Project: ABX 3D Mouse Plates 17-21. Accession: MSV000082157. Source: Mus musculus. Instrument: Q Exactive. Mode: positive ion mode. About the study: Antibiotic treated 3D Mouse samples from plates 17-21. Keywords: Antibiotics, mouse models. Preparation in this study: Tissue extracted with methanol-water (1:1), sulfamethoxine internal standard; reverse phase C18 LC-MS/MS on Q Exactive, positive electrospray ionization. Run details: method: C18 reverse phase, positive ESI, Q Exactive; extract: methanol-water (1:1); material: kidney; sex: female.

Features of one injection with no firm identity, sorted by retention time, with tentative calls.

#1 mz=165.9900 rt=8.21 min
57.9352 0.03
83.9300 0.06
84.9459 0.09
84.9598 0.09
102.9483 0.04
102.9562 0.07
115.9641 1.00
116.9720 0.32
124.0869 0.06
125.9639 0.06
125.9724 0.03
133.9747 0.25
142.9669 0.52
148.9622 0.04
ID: Likely inorganic or metal-containing ion. (p = 0.80)

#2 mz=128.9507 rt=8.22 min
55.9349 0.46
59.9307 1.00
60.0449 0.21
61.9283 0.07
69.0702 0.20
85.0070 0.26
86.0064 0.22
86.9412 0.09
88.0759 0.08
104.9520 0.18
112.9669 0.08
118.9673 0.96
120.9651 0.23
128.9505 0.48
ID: Likely inorganic or metal-containing ion. (p = 0.80)

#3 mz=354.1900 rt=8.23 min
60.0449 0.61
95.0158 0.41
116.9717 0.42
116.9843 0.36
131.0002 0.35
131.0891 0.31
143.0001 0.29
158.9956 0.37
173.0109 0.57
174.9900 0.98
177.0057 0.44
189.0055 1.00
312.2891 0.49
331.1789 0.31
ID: Ion formula probably C16H29NNaO6+. This spectrum alone may not be enough to confirm it.

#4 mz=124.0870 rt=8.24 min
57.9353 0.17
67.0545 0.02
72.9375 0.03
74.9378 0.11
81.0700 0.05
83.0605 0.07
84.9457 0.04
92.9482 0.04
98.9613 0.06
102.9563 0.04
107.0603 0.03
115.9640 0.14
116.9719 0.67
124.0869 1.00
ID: Likely inorganic or metal-containing ion. (p = 0.80)

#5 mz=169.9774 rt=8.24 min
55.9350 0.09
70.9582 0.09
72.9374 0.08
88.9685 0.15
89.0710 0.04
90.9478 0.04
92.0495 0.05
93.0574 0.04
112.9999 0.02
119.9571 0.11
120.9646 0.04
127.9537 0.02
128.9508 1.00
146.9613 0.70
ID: Likely inorganic or metal-containing ion. (p = 0.80)

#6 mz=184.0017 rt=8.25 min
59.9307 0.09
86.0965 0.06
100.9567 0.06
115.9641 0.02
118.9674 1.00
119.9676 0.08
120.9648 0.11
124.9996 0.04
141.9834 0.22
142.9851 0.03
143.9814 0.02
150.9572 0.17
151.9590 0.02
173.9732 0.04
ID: Likely inorganic or metal-containing ion. (p = 0.80)

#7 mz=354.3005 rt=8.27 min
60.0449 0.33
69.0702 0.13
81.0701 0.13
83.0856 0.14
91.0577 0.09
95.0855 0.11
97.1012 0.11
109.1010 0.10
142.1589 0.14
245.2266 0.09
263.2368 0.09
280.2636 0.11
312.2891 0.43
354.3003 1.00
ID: C21H40NO3+; most likely C21H39NO3 as [M+H]+. No structure assigned. Likely class: Fatty Acyls. (p = 0.75).
Assigned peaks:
- 60.0449 C2H6NO+
- 69.0702 C5H9+
- 81.0701 C6H9+
- 83.0856 C6H11+
- 95.0855 C7H11+
- 97.1012 C7H13+
- 109.1010 C8H13+
- 142.1589 C9H20N+
- 245.2266 C18H29+
- 263.2368 C18H31O+ (loss of C3H9NO2)
- 280.2636 C18H34NO+ (loss of C3H6O2)
- 312.2891 C19H38NO2+ (loss of C2H2O)
- 354.3003 C21H40NO3+ precursor
Structure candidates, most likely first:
- methyl 10-acetamido-9-hydroxyoctadecanoate, CCCCCCCCC(NC(C)=O)C(O)CCCCCCCC(=O)OC as [M+H-H2O]+: 0.18
- CCCCCCCCC1N=C(C)OC1CCCCCCCC(=O)OC as [M+H]+: 0.08
- methyl 8-[(2S,3R)-1-acetyl-3-octylaziridin-2-yl]octanoate, CCCCCCCCC1C(CCCCCCCC(=O)OC)N1C(C)=O as [M+H]+: 0.07
- CCCCCCCCC1OC(C)=NC1CCCCCCCC(=O)OC as [M+H]+: 0.06
- other: 0.61

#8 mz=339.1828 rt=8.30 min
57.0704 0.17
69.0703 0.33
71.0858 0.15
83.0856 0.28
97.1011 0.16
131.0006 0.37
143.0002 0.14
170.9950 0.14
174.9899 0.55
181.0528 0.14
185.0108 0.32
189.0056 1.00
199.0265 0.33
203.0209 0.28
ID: Fragments with one fitting formula: 97.1011 C7H13+, 83.0856 C6H11+, 71.0858 C5H11+, 69.0703 C5H9+, 57.0704 C4H9+.
